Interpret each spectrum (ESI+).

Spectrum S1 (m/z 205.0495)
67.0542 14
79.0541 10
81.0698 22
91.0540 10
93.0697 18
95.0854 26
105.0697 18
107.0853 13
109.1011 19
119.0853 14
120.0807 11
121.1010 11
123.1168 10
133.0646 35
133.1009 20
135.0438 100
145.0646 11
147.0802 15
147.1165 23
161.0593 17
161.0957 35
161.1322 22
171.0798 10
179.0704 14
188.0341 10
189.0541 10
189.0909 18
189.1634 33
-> Losses from the precursor: CO2 to 161.0593. Small ions: 91.0540 C7H7+, 79.0541 C6H7+, 67.0542 C5H7+. Formula: undetermined. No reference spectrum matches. Elutes at 12 s.

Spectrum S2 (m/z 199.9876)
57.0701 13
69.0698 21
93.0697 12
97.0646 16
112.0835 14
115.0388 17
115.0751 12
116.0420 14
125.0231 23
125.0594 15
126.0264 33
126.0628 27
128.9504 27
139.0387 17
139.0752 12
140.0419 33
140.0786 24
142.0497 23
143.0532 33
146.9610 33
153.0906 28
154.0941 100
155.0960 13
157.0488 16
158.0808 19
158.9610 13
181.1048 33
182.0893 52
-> Likely iron adduct ion: FeC5H8N2O3+. A better scan would help confirm this. Elutes at 14 s.

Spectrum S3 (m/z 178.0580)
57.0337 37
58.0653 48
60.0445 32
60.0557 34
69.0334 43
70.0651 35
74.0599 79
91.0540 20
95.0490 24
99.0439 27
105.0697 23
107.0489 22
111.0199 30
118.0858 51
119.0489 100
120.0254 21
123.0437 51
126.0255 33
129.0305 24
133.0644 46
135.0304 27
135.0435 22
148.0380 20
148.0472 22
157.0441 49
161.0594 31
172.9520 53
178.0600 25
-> Ion formula probably C6H9N3NaO2+. The call may need more than this one scan. Elutes at 16 s.

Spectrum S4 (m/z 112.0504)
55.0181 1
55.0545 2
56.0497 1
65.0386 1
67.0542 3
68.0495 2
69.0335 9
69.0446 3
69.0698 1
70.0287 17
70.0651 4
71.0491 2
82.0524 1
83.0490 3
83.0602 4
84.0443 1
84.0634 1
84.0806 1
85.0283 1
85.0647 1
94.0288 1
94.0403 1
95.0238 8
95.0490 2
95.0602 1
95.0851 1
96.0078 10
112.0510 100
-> C4H6N3O+; most likely C4H5N3O as [M+H]+. No structure assigned. Elutes at 18 s.

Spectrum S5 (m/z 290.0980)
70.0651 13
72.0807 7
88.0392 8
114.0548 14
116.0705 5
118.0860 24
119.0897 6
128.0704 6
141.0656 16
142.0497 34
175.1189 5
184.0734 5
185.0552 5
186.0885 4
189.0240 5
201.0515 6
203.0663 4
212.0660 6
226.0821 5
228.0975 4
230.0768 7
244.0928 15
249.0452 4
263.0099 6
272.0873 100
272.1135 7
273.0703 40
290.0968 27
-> The ion is C10H16N3O7+. A better scan would help confirm this. Elutes at 19 s.
Peak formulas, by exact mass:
  m/z 70.0651 C4H8N+
  m/z 72.0807 C4H10N+
  m/z 88.0392 C3H6NO2+
  m/z 114.0548 C5H8NO2+
  m/z 116.0705 C5H10NO2+
  m/z 118.0860 C5H12NO2+
  m/z 128.0704 C6H10NO2+
  m/z 141.0656 C6H9N2O2+
  m/z 142.0497 C6H8NO3+
  m/z 185.0552 C7H9N2O4+
  m/z 212.0660 C8H10N3O4+ (C2H6O3 lost)
  m/z 226.0821 C9H12N3O4+ (CH2O2 + H2O lost)
  m/z 228.0975 C9H14N3O4+ (CH2O3 lost)
  m/z 230.0768 C8H12N3O5+ (C2H4O2 lost)
  m/z 244.0928 C9H14N3O5+ (CH2O2 lost)
  m/z 272.0873 C10H14N3O6+ (H2O lost)
  m/z 273.0703 C10H13N2O7+ (NH3 lost)
  m/z 290.0968 precursor

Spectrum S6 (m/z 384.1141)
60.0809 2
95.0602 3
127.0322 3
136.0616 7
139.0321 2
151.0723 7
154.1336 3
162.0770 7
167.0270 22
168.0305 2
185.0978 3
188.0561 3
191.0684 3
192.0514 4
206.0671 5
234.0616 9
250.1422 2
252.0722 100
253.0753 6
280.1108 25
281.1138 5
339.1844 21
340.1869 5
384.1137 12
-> Tentatively S-N6-succinyladenosine, O=C(O)CC(Nc1ncnc2c1ncn2C1OC(CO)C(O)C1O)C(=O)O (C14H17N5O8, [M+H]+). Class: Purine nucleosides. Elutes at 38 s.
Structure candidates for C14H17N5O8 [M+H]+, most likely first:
  S-N6-succinyladenosine, O=C(O)CC(Nc1ncnc2c1ncn2C1OC(CO)C(O)C1O)C(=O)O (0.52)
  O=C(O)CN(CC(=O)O)c1ncnc2c1ncn2C1OC(CO)C(O)C1O (0.03)
  none of these (0.45)
Peak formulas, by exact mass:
  m/z 136.0616 C5H6N5+
  m/z 162.0770 C7H8N5+
  m/z 192.0514 C7H6N5O2+
  m/z 206.0671 C8H8N5O2+
  m/z 234.0616 C9H8N5O3+
  m/z 252.0722 C9H10N5O4+
  m/z 384.1137 precursor

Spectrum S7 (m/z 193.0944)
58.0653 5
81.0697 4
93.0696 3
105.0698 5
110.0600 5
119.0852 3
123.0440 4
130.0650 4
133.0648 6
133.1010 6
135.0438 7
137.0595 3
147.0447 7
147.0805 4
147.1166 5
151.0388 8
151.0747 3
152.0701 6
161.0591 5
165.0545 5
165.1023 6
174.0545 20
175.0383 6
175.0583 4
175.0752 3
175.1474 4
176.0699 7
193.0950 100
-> The ion is C8H14N2NaO2+. This ion alone may not settle the call. Elutes at 40 s.

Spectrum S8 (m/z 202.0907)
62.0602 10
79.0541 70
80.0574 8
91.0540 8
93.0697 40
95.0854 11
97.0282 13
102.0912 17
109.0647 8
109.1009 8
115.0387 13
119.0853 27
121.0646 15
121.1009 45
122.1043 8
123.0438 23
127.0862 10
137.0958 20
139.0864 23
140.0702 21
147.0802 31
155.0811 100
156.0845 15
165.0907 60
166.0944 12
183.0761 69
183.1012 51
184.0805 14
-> Small ions: 140.0702 C7H10NO2+, 137.0958 C9H13O+, 121.1009 C9H13+, 109.1009 C8H13+, 109.0647 C7H9O+, 102.0912 C5H12NO+, 97.0282 C5H5O2+, 95.0854 C7H11+, 93.0697 C7H9+, 79.0541 C6H7+, 62.0602 C2H8NO+. Formula: undetermined. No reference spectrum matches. Elutes at 45 s.

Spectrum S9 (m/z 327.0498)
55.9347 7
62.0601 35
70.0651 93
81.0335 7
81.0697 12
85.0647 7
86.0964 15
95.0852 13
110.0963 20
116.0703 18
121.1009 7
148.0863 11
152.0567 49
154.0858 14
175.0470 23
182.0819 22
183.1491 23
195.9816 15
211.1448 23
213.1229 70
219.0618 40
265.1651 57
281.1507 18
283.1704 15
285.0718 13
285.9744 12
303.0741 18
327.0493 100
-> Small ions: 148.0863 C8H10N3+, 121.1009 C9H13+, 116.0703 C5H10NO2+, 110.0963 C7H12N+, 95.0852 C7H11+, 86.0964 C5H12N+, 85.0647 C5H9O+, 81.0697 C6H9+, 81.0335 C5H5O+, 70.0651 C4H8N+, 62.0601 C2H8NO+. Formula: undetermined. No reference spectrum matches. Elutes at 45 s.

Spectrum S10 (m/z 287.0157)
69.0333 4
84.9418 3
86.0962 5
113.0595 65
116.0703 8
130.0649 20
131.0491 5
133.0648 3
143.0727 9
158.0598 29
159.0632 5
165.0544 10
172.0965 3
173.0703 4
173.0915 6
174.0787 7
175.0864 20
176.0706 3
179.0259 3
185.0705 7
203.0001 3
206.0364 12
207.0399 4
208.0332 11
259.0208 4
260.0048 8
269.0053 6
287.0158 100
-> Losses from the precursor: HCN to 260.0048. Small ions: 86.0962 C5H12N+, 69.0333 C4H5O+. Formula: undetermined. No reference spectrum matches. Elutes at 67 s.

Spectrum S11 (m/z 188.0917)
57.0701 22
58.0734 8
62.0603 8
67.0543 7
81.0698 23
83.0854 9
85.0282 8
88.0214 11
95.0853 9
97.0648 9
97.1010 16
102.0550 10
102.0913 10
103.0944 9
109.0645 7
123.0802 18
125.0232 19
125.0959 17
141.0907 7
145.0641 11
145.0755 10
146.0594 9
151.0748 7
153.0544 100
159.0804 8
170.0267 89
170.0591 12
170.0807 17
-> The ion is C8H14NO4+. A better scan would help confirm this. Elutes at 103 s.
Peak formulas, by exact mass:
  m/z 57.0701 C4H9+
  m/z 67.0543 C5H7+
  m/z 81.0698 C6H9+
  m/z 83.0854 C6H11+
  m/z 85.0282 C4H5O2+
  m/z 95.0853 C7H11+ (CH3NO4 lost)
  m/z 97.0648 C6H9O+ (C2H5NO3 lost)
  m/z 97.1010 C7H13+ (CHNO4 lost)
  m/z 109.0645 C7H9O+ (CH5NO3 lost)
  m/z 125.0232 C6H5O3+ (C2H9NO lost)
  m/z 153.0544 C8H9O3+ (H2O + NH3 lost)
  m/z 170.0807 C8H12NO3+ (H2O lost)

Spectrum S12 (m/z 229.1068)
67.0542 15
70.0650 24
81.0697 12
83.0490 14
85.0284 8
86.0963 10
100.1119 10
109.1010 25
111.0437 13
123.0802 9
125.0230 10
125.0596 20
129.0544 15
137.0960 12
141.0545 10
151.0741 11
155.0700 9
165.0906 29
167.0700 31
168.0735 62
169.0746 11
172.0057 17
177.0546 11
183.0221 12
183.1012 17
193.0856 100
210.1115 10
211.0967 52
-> Losses from the precursor: H2O to 211.0967, 2 H2O to 193.0856, CH2O2 to 183.1012, CH2O2 + H2O to 165.0906. Small ions: 155.0700 C8H11O3+, 141.0545 C7H9O3+, 137.0960 C9H13O+, 129.0544 C6H9O3+, 125.0596 C7H9O2+, 125.0230 C6H5O3+, 123.0802 C8H11O+, 111.0437 C6H7O2+, 109.1010 C8H13+, 86.0963 C5H12N+, 85.0284 C4H5O2+, 83.0490 C5H7O+, 81.0697 C6H9+, 70.0650 C4H8N+, 67.0542 C5H7+. Formula: undetermined. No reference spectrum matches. Elutes at 114 s.

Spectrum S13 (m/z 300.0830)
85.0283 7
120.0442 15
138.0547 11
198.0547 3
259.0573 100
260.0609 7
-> Ion formula probably C14H15NNaO5+. This ion alone may not settle the call. Elutes at 132 s.
Peak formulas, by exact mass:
  m/z 85.0283 C4H5O2+
  m/z 120.0442 C7H6NO+
  m/z 138.0547 C7H8NO2+
  m/z 259.0573 C12H12NaO5+ (C2H3N lost)

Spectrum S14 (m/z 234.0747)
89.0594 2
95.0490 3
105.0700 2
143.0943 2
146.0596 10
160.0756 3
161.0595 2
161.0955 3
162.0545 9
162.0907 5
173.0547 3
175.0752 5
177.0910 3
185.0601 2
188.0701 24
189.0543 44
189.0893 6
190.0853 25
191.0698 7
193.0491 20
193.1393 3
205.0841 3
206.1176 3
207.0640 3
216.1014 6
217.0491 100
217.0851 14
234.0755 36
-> Losses from the precursor: NH3 to 217.0491, CO2 to 190.0853, CH3NO to 189.0543, CH2O2 to 188.0701. Formula: undetermined. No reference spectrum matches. Elutes at 136 s.

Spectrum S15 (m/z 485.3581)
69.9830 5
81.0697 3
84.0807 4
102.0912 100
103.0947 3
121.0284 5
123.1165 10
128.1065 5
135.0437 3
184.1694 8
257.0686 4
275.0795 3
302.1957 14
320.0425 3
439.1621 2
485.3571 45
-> [M+H]+ of C26H48N2O6, probably CC1(C)CC(OC(=O)CCC(=O)OC2CC(C)(C)N(CCO)C(C)(C)C2)CC(C)(C)N1CCO. Class: Piperidines. Elutes at 145 s.
Structure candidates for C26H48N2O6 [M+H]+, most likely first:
  CC1(C)CC(OC(=O)CCC(=O)OC2CC(C)(C)N(CCO)C(C)(C)C2)CC(C)(C)N1CCO (0.71)
  CCON1C(C)(C)CC(OC(=O)CCC(=O)OC2CC(C)(C)N(OCC)C(C)(C)C2)CC1(C)C (0.04)
  none of these (0.25)
Peak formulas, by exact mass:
  m/z 102.0912 C5H12NO+
  m/z 121.0284 C7H5O2+
  m/z 123.1165 C9H15+
  m/z 128.1065 C7H14NO+
  m/z 184.1694 C11H22NO+ (*C1CC(C)(C)N(CCO)C(C)(C)C1)
  m/z 302.1957 C15H28NO5+ (*OC(=O)CCC(=O)OC1CC(C)(C)N(CCO)C(C)(C)C1)
  m/z 485.3571 precursor

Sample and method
MS platform: Q Exactive
Sample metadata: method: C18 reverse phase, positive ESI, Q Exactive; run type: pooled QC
Title: Chemical and Genetic Fungal Diversity
